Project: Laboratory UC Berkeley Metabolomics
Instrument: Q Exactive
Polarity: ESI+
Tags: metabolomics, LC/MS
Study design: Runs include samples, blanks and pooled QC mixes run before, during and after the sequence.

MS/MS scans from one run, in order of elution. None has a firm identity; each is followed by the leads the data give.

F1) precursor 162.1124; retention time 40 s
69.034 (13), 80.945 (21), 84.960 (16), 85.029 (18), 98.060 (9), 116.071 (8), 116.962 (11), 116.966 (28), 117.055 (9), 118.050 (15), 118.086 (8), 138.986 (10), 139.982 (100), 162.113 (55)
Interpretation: Tentative composition C7H16NO3+. Much of the strong signal is not assigned to this ion.

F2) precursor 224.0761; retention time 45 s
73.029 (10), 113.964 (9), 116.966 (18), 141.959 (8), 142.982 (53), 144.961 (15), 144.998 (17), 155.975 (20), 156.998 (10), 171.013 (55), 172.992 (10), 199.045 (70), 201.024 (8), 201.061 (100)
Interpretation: Small ions: 73.029 C3H5O2+.

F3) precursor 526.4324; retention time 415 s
57.070 (57, C4H9+), 71.086 (42, C5H11+), 85.101 (24, C6H13+), 89.060 (100), 89.989 (8), 90.977 (9), 91.889 (9), 133.086 (62), 135.931 (8), 177.113 (12), 200.034 (8), 282.200 (9), 327.202 (11, C14H31O8+), 374.728 (9)
Interpretation: [M+NH4]+ of C27H56O8; a weak lead is CCCCCCCCCCCCCOCCOCCOCCOCCOCCOCCOCCO or something close to it.
Chance of each structure for C27H56O8 [M+NH4]+: CCCCCCCCCCCCCOCCOCCOCCOCCOCCOCCOCCO 68%; CC(C)CCCCCCCCCCOCCOCCOCCOCCOCCOCCOCCO 4%; something else 28%

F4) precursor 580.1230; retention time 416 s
90.977 (3), 91.889 (5), 140.026 (3), 140.035 (5, C6H6NO3+), 150.030 (8, C6H4N3O2+), 158.964 (3), 174.055 (24), 175.058 (3), 289.049 (100), 290.052 (16), 291.046 (21), 312.214 (3), 331.059 (4), 548.097 (3)
Interpretation: Likely O=C(CCNc1ccc(N=Nc2ccc([N+](=O)[O-])cc2)cc1Cl)OCC(=O)OCCN1C(=O)c2ccccc2C1=O (C27H22ClN5O8, [M+H]+).
Chance of each structure for C27H22ClN5O8 [M+H]+: O=C(CCNc1ccc(N=Nc2ccc([N+](=O)[O-])cc2)cc1Cl)OCC(=O)OCCN1C(=O)c2ccccc2C1=O 70%; something else 30%

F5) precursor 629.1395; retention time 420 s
91.054 (100, C7H7+), 91.887 (9), 92.058 (9), 178.074 (7, C6H13ClN3O+), 191.082 (19, C10H11N2O2+), 193.098 (28, C10H13N2O2+), 267.113 (13), 269.128 (6), 283.144 (27), 343.128 (8), 385.139 (17), 400.163 (60, C19H22N5O5+), 401.167 (12), 421.065 (6)
Interpretation: Ion C27H26ClN6O10+, likely [M+H]+ of C27H25ClN6O10; structure open.
Chance of each structure for C27H25ClN6O10 [M+H]+: COc1cc(N=Nc2c(Cl)cc([N+](=O)[O-])cc2[N+](=O)[O-])c(NC(C)=O)cc1NCCC(=O)OCC(=O)OCc1ccccc1 38%; COc1cc(N=Nc2c(Cl)cc([N+](=O)[O-])cc2[N+](=O)[O-])c(NC(C)=O)cc1N(CCOCc1ccccc1)CC(=O)C(=O)O 6%; something else 56%

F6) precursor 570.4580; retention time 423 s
57.070 (41, C4H9+), 71.086 (32, C5H11+), 73.065 (6, C4H9O+), 85.101 (29, C6H13+), 89.060 (100, C4H9O2+), 90.063 (6), 117.091 (7, C6H13O2+), 133.086 (51, C6H13O3+), 134.089 (7), 177.112 (12, C8H17O4+), 278.322 (6), 465.657 (6), 467.104 (6), 542.896 (6)
Interpretation: [M+NH4]+ of C29H60O9; a weak lead is CCCCCCCCCCCCCOCCOCCOCCOCCOCCOCCOCCOCCO or something close to it. Class: Organooxygen compounds.
Chance of each structure for C29H60O9 [M+NH4]+: CCCCCCCCCCCCCOCCOCCOCCOCCOCCOCCOCCOCCO 52%; CC(C)CCCCCCCCCCOCCOCCOCCOCCOCCOCCOCCOCCO 5%; CCCCCCCCCCCC(C)OCCOCCOCCOCCOCCOCCOCCOCCO 4%; something else 39%

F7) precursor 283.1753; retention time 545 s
51.973 (5), 57.070 (8, C4H9+), 70.938 (6), 73.029 (31, C3H5O2+), 80.948 (10), 85.996 (7), 87.044 (10, C4H7O2+), 89.060 (100, C4H9O2+), 90.977 (9), 133.086 (48, C6H13O3+), 151.096 (7, C6H15O4+), 239.149 (35, C10H23O6+ (loss of C2H4O)), 269.255 (7)
Interpretation: Likely Hexaethylene glycol, OCCOCCOCCOCCOCCOCCO (C12H26O7, [M+H]+). Class: Organooxygen compounds.
Chance of each structure for C12H26O7 [M+H]+: Hexaethylene glycol, OCCOCCOCCOCCOCCOCCO 85%; something else 15%
